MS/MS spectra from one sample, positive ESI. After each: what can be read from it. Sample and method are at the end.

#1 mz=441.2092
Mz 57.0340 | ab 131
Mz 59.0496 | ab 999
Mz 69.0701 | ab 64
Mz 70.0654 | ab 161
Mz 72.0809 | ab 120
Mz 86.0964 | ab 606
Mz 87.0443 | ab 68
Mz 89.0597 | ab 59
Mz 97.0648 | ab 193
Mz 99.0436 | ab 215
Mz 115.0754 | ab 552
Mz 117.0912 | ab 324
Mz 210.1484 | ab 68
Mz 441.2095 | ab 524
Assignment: Fragments with one fitting formula: 117.0912 C6H13O2+, 115.0754 C6H11O2+, 97.0648 C6H9O+, 89.0597 C4H9O2+, 87.0443 C4H7O2+, 86.0964 C5H12N+, 72.0809 C4H10N+, 70.0654 C4H8N+, 69.0701 C5H9+, 59.0496 C3H7O+, 57.0340 C3H5O+. Commonly read as 86.0964 (leucine or isoleucine immonium), 70.0654 (proline immonium), though other structures fit. Tentative formulas, best first: C17H33N2O11+ (score 0.11, explains 97%). tR 3.1 min.

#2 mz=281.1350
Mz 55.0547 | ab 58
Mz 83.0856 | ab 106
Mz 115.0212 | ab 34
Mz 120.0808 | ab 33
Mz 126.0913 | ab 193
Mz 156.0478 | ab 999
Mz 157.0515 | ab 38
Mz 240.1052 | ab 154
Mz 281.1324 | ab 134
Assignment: Best ion formula, uncertain: C13H22NaO5+. A better scan would help confirm this. Much of the strong signal is not assigned to this ion. tR 3.1 min.

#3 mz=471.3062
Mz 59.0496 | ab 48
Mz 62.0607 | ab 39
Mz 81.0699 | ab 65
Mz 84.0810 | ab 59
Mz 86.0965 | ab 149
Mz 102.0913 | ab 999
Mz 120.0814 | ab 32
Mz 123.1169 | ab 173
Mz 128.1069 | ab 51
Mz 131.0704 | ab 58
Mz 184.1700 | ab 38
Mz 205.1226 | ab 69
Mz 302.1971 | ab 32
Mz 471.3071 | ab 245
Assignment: Ion C24H43N2O7+, likely [M+H]+ of C24H42N2O7; structure open. Confidence 0.77. tR 3.1 min.
Annotated peaks: 59.0496 C3H7O+; 81.0699 C6H9+; 84.0810 C5H10N+; 86.0965 C5H12N+; 102.0913 C5H12NO+; 123.1169 C9H15+; 128.1069 C7H14NO+; 131.0704 C6H11O3+; 205.1226 C13H17O2+; 471.3071 precursor

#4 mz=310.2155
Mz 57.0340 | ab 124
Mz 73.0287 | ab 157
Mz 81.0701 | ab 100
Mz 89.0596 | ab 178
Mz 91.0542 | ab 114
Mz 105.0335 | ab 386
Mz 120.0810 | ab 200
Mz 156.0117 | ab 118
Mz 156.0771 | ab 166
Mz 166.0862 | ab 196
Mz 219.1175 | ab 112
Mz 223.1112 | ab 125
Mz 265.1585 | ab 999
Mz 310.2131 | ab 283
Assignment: [M+H]+ of C21H27NO; a weak lead is Methadone, CCC(=O)C(CC(C)N(C)C)(c1ccccc1)c1ccccc1 or something close to it. A better scan would help confirm this. Confidence 0.63. tR 3.1 min.
Annotated peaks: 57.0340 C3H5O+; 81.0701 C6H9+; 91.0542 C7H7+; 105.0335 C7H5O+; 120.0810 C8H10N+; 223.1112 C16H15O+ loss of C5H13N; 265.1585 C19H21O+ loss of C2H7N; 310.2131 precursor
Structure candidates for C21H27NO [M+H]+, most likely first: Methadone, CCC(=O)C(CC(C)N(C)C)(c1ccccc1)c1ccccc1 0.27; Isomethadone, CCC(=O)C(c1ccccc1)(c1ccccc1)C(C)CN(C)C 0.08; not listed 0.65

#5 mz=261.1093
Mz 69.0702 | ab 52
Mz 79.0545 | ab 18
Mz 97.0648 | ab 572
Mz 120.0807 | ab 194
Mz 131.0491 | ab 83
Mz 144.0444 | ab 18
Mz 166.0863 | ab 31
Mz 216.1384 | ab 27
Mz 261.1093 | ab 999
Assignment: Fragments with one fitting formula: 120.0807 C8H10N+, 97.0648 C6H9O+, 69.0702 C5H9+. Commonly read as 120.0807 (phenylalanine immonium), though other structures fit. Tentative formulas, best first: C10H17N2O6+ (score 0.09, explains 93%). tR 3.1 min.

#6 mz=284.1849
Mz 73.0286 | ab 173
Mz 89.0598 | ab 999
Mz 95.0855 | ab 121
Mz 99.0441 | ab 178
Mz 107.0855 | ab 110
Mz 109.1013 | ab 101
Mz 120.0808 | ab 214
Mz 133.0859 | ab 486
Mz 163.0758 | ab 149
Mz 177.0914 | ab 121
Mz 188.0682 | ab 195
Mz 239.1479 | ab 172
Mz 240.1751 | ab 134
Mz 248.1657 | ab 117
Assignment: Best ion formula, uncertain: C15H26NO4+. Confidence 0.78. tR 3.1 min.
Annotated peaks: 73.0286 C3H5O2+; 95.0855 C7H11+; 99.0441 C5H7O2+; 107.0855 C8H11+; 109.1013 C8H13+; 248.1657 C15H22NO2+ loss of 2 H2O

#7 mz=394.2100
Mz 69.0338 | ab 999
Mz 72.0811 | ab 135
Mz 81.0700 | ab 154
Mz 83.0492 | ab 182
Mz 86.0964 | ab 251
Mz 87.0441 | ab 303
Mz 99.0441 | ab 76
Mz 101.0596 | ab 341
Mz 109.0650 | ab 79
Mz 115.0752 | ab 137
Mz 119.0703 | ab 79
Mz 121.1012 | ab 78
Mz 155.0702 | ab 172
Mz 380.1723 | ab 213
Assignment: Fragments with one fitting formula: 121.1012 C9H13+, 119.0703 C5H11O3+, 109.0650 C7H9O+, 99.0441 C5H7O2+, 87.0441 C4H7O2+, 86.0964 C5H12N+, 83.0492 C5H7O+, 81.0700 C6H9+, 72.0811 C4H10N+, 69.0338 C4H5O+. Commonly read as 86.0964 (leucine or isoleucine immonium), though other structures fit. tR 3.1 min.

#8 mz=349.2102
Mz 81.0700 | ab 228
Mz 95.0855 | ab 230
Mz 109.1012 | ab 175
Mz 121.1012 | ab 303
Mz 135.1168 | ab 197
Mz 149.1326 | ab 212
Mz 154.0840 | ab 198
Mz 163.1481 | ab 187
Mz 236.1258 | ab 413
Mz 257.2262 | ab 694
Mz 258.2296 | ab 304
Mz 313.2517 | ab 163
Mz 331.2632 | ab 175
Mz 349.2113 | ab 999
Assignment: Ion C17H30N2NaO4+, likely [M+Na]+ of C17H30N2O4; structure open. Likely class: Carboxylic acids and derivatives. This ion alone may not settle the call. Confidence 0.89. tR 3.1 min.
Annotated peaks: 81.0700 C6H9+; 95.0855 C7H11+; 109.1012 C8H13+; 121.1012 C9H13+; 135.1168 C10H15+; 149.1326 C11H17+; 154.0840 C6H13NNaO2+; 163.1481 C12H19+; 236.1258 C11H19NNaO3+; 349.2113 precursor

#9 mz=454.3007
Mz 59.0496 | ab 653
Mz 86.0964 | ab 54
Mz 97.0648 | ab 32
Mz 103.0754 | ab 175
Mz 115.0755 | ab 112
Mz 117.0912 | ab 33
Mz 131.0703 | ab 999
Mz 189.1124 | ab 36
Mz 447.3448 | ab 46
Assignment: Best ion formula, uncertain: C21H44NO9+. Confidence 0.64. tR 3.1 min.
Annotated peaks: 59.0496 C3H7O+; 103.0754 C5H11O2+; 115.0755 C6H11O2+; 131.0703 C6H11O3+

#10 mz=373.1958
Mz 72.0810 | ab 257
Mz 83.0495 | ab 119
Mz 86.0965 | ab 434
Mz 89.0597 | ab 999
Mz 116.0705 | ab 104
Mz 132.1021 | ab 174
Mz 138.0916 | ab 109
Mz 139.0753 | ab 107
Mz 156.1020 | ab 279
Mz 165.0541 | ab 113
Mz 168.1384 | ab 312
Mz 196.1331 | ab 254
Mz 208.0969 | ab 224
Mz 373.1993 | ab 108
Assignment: Fragments with one fitting formula: 168.1384 C10H18NO+, 156.1020 C8H14NO2+, 138.0916 C8H12NO+, 132.1021 C6H14NO2+, 116.0705 C5H10NO2+, 89.0597 C4H9O2+, 86.0965 C5H12N+, 83.0495 C5H7O+, 72.0810 C4H10N+. Commonly read as 89.0597 (polyethylene glycol unit), 86.0965 (leucine or isoleucine immonium), though other structures fit. Tentative formulas, best first: C17H29N2O7+ (score 0.29, explains 100%). tR 3.1 min.

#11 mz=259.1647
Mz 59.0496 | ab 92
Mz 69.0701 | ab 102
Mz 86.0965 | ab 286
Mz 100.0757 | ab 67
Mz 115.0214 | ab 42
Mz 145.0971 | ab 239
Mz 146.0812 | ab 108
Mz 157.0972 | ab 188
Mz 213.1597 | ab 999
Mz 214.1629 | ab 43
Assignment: [M+H]+ of C12H22N2O4; a weak lead is CC(C)CC(=NO)C(=O)NC(CC(C)C)C(=O)O or something close to it. Confidence 0.59. tR 3.2 min.
Annotated peaks: 59.0496 C3H7O+; 69.0701 C5H9+; 86.0965 C5H12N+; 100.0757 C5H10NO+; 145.0971 C6H13N2O2+; 146.0812 C6H12NO3+; 157.0972 C7H13N2O2+; 213.1597 C11H21N2O2+ loss of CH2O2
Structure candidates for C12H22N2O4 [M+H]+, most likely first: CC(C)CC(=NO)C(=O)NC(CC(C)C)C(=O)O 0.59; CCC(C)C(NC(=O)C(CC(C)C)=NO)C(=O)O (in silico) 0.04; not listed 0.37

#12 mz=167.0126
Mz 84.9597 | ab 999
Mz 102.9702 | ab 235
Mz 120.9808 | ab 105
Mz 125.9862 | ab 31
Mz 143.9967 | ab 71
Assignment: Likely inorganic or metal-containing ion. Confidence 0.80. tR 3.2 min.

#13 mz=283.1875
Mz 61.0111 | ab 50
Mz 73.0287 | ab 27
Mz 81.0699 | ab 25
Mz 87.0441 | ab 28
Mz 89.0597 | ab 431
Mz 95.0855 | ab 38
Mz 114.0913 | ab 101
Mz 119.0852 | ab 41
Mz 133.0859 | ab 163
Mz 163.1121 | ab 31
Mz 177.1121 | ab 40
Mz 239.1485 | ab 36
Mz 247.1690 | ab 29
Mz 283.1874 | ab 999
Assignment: Best ion formula, uncertain: C14H28NaO4+. A better scan would help confirm this. Confidence 0.80. tR 3.2 min.
Annotated peaks: 73.0287 C3H5O2+; 81.0699 C6H9+; 87.0441 C4H7O2+; 95.0855 C7H11+; 119.0852 C9H11+; 163.1121 C11H15O+; 283.1874 precursor

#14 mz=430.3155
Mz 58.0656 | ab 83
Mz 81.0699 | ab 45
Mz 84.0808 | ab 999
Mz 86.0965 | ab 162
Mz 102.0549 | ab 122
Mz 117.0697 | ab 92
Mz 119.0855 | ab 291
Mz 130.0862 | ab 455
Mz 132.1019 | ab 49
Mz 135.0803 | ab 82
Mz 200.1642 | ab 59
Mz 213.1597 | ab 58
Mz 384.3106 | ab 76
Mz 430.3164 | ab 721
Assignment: Ion C23H44NO6+, likely [M+H]+ of C23H43NO6; structure open. A better scan would help confirm this. Confidence 0.75. tR 3.2 min.
Annotated peaks: 58.0656 C3H8N+; 81.0699 C6H9+; 84.0808 C5H10N+; 86.0965 C5H12N+; 102.0549 C4H8NO2+; 117.0697 C9H9+; 119.0855 C9H11+; 130.0862 C6H12NO2+; 132.1019 C6H14NO2+; 135.0803 C9H11O+; 200.1642 C11H22NO2+; 384.3106 C22H42NO4+ loss of CH2O2; 430.3164 precursor

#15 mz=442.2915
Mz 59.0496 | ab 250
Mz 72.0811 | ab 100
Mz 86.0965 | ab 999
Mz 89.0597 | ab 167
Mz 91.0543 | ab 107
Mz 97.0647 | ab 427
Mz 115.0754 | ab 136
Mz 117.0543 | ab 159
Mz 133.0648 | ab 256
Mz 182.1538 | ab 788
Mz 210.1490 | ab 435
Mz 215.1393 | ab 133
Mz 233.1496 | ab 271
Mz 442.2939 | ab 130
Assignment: Best ion formula, uncertain: C22H40N3O6+. Confidence 0.61. tR 3.2 min.
Annotated peaks: 59.0496 C3H7O+; 72.0811 C4H10N+; 86.0965 C5H12N+; 91.0543 C7H7+; 97.0647 C6H9O+; 115.0754 C6H11O2+; 117.0543 C5H9O3+; 133.0648 C9H9O+; 182.1538 C11H20NO+; 210.1490 C12H20NO2+; 215.1393 C10H19N2O3+; 233.1496 C10H21N2O4+; 442.2939 precursor
Structure candidates for C22H39N3O6 [M+H]+, most likely first: CCC(C)C1NC(=O)C(CC(C)C)OC(=O)C(CC(C)C)OC(=O)C(CCN)NC1=O (in silico) 0.11; not listed 0.89

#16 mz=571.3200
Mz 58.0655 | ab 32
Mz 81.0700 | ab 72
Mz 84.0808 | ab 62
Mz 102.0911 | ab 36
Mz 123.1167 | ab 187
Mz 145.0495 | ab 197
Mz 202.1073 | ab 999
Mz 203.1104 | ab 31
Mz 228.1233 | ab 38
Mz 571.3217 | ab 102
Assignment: Fragments with one fitting formula: 123.1167 C9H15+, 84.0808 C5H10N+, 81.0700 C6H9+. Tentative formulas, best first: C32H47N2O5S+ (score 0.20, explains 100%). tR 3.2 min.

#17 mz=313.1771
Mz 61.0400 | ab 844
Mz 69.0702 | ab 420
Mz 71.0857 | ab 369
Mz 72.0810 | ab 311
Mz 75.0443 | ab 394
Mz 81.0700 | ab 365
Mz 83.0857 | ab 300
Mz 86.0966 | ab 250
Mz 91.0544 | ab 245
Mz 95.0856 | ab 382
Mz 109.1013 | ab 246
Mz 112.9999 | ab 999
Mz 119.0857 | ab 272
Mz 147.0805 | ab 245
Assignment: Fragments with one fitting formula: 119.0857 C9H11+, 109.1013 C8H13+, 95.0856 C7H11+, 91.0544 C7H7+, 86.0966 C5H12N+, 83.0857 C6H11+, 81.0700 C6H9+, 75.0443 C3H7O2+, 72.0810 C4H10N+, 71.0857 C5H11+, 69.0702 C5H9+. Commonly read as 91.0544 (benzyl or tropylium), 86.0966 (leucine or isoleucine immonium), though other structures fit. tR 3.2 min.

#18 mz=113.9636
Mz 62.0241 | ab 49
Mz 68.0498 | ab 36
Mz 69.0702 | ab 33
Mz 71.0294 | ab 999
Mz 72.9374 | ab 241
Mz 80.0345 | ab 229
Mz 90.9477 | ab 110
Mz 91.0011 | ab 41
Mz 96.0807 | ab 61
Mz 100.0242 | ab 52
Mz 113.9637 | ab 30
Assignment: Likely iron adduct ion: FeC2H4NO+. A better scan would help confirm this. Confidence 0.95. tR 3.2 min.

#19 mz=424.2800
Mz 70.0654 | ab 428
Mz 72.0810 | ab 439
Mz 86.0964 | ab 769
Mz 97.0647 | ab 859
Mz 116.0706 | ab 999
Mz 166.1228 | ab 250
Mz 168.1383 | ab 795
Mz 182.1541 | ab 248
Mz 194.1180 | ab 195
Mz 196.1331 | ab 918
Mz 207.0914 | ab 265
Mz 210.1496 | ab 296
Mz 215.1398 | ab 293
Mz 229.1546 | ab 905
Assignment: Ion C22H38N3O5+, likely [M+H]+ of C22H37N3O5; structure open. Confidence 0.77. tR 3.2 min.
Annotated peaks: 70.0654 C4H8N+; 72.0810 C4H10N+; 86.0964 C5H12N+; 97.0647 C6H9O+; 116.0706 C5H10NO2+; 166.1228 C10H16NO+; 168.1383 C10H18NO+; 182.1541 C11H20NO+; 194.1180 C11H16NO2+; 196.1331 C11H18NO2+; 207.0914 C14H11N2+; 210.1496 C12H20NO2+; 215.1398 C10H19N2O3+; 229.1546 C11H21N2O3+
Structure candidates for C22H37N3O5 [M+H]+, most likely first: CCC=CC(=O)NC(C(=O)NC(C(=O)N1CCCC1C(=O)O)C(C)CC)C(C)CC (in silico) 0.11; not listed 0.89

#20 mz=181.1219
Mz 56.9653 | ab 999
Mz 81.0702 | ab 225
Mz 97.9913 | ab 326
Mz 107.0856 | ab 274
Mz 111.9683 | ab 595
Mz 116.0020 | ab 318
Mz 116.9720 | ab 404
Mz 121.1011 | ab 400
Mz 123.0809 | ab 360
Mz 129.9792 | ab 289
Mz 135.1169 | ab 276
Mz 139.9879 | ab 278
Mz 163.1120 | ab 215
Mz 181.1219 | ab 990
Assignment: Ion C11H17O2+, likely [M+H]+ of C11H16O2; structure open. Much of the strong signal is not assigned to this ion. tR 3.2 min.

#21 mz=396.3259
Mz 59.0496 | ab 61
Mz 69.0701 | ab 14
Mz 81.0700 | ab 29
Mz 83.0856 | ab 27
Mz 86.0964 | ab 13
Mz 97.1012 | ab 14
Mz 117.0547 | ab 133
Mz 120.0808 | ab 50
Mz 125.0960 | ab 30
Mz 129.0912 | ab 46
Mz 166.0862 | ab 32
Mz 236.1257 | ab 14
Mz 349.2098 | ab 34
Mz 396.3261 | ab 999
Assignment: Fragments with one fitting formula: 129.0912 C7H13O2+, 120.0808 C8H10N+, 117.0547 C5H9O3+, 97.1012 C7H13+, 86.0964 C5H12N+, 83.0856 C6H11+, 81.0700 C6H9+, 69.0701 C5H9+, 59.0496 C3H7O+. Commonly read as 120.0808 (phenylalanine immonium), though other structures fit. tR 3.2 min.

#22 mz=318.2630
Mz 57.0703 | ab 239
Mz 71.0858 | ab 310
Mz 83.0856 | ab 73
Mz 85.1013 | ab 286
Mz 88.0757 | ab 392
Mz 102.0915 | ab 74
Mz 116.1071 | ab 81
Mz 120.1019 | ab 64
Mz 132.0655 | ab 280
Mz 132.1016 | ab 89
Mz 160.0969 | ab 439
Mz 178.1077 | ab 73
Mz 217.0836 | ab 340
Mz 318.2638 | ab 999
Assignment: Best ion formula, uncertain: C17H36NO4+. This ion alone may not settle the call. Confidence 0.74. tR 3.2 min.
Annotated peaks: 57.0703 C4H9+; 71.0858 C5H11+; 83.0856 C6H11+; 85.1013 C6H13+; 88.0757 C4H10NO+; 102.0915 C5H12NO+; 116.1071 C6H14NO+; 120.1019 C5H14NO2+; 132.0655 C5H10NO3+; 132.1016 C6H14NO2+; 160.0969 C7H14NO3+; 178.1077 C7H16NO4+; 318.2638 precursor

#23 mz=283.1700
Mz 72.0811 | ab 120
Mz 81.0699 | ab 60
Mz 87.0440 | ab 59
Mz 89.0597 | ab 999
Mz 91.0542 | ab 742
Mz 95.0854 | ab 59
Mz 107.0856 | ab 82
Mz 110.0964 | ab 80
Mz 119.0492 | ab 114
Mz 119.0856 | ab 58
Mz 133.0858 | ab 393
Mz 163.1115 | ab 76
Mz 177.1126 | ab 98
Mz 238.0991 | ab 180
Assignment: Best ion formula, uncertain: C19H23O2+. Confidence 0.59. tR 3.2 min.
Annotated peaks: 81.0699 C6H9+; 87.0440 C4H7O2+; 91.0542 C7H7+; 95.0854 C7H11+; 107.0856 C8H11+; 119.0492 C8H7O+; 119.0856 C9H11+; 163.1115 C11H15O+

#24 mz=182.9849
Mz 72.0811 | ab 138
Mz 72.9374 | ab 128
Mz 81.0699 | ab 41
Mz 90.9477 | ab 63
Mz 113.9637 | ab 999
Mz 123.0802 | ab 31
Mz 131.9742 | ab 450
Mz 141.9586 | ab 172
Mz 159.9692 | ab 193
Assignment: Likely inorganic or metal-containing ion. Confidence 0.80. tR 3.2 min.

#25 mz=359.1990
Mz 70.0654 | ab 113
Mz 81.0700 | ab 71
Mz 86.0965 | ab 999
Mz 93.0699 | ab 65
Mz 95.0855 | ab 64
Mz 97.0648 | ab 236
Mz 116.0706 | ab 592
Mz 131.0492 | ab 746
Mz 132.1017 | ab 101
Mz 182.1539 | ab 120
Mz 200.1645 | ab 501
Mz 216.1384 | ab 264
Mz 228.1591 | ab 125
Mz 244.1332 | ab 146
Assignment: Fragments with one fitting formula: 116.0706 C5H10NO2+, 95.0855 C7H11+, 93.0699 C7H9+, 86.0965 C5H12N+, 81.0700 C6H9+, 70.0654 C4H8N+. Commonly read as 86.0965 (leucine or isoleucine immonium), though other structures fit. Tentative formulas, best first: C17H31N2O4S+ (score 0.37, explains 100%). tR 3.2 min.

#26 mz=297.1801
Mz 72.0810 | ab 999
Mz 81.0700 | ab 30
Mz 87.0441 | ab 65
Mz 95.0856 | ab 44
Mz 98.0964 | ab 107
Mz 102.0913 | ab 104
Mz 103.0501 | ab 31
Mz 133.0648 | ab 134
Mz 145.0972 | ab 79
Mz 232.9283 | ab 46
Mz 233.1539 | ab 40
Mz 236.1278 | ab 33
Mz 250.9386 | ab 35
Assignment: Best ion formula, uncertain: C15H25N2O4+. Confidence 0.59. tR 3.2 min.
Annotated peaks: 72.0810 C4H10N+; 87.0441 C4H7O2+; 95.0856 C7H11+; 98.0964 C6H12N+; 102.0913 C5H12NO+; 133.0648 C9H9O+; 145.0972 C6H13N2O2+

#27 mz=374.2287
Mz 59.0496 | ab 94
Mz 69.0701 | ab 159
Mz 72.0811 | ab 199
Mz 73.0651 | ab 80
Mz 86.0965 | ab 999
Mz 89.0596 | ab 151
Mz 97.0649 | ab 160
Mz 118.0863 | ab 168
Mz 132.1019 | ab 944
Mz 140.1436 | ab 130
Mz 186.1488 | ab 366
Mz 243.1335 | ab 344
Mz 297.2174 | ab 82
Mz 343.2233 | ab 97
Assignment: Ion C17H32N3O6+, likely [M+H]+ of C17H31N3O6; structure open. Confidence 0.85. tR 3.2 min.
Annotated peaks: 59.0496 C3H7O+; 69.0701 C5H9+; 72.0811 C4H10N+; 73.0651 C4H9O+; 86.0965 C5H12N+; 89.0596 C4H9O2+; 97.0649 C6H9O+; 118.0863 C5H12NO2+; 132.1019 C6H14NO2+; 140.1436 C9H18N+; 186.1488 C10H20NO2+; 243.1335 C11H19N2O4+; 297.2174 C16H29N2O3+ loss of CH3NO3

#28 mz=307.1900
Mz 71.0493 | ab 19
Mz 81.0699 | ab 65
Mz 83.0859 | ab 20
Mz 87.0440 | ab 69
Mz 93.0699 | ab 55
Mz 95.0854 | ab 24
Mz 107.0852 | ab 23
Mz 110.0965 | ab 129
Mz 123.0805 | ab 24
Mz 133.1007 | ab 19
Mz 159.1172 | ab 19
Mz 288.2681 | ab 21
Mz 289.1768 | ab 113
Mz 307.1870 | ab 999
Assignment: Fragments with one fitting formula: 159.1172 C12H15+, 133.1007 C10H13+, 123.0805 C8H11O+, 110.0965 C7H12N+, 107.0852 C8H11+, 95.0854 C7H11+, 93.0699 C7H9+, 87.0440 C4H7O2+, 83.0859 C6H11+, 81.0699 C6H9+, 71.0493 C4H7O+. tR 3.3 min.

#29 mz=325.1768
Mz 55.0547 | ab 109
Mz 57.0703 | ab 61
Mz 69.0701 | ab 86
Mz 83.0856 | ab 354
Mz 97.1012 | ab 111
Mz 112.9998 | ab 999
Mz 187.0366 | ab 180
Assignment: Best ion formula, uncertain: C19H26NaO3+. This ion alone may not settle the call. Confidence 0.88. tR 3.3 min.
Annotated peaks: 55.0547 C4H7+; 57.0703 C4H9+; 69.0701 C5H9+; 83.0856 C6H11+; 97.1012 C7H13+; 187.0366 C9H8NaO3+

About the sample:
Source given for the study: environmental samples
Mass spectrometer: Q Exactive
Preparation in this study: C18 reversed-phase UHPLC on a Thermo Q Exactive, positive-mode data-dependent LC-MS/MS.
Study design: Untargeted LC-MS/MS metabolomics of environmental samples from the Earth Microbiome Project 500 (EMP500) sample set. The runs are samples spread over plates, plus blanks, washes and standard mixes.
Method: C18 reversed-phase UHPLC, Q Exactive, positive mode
Data set: EMP 500 Metabolomics
Accession: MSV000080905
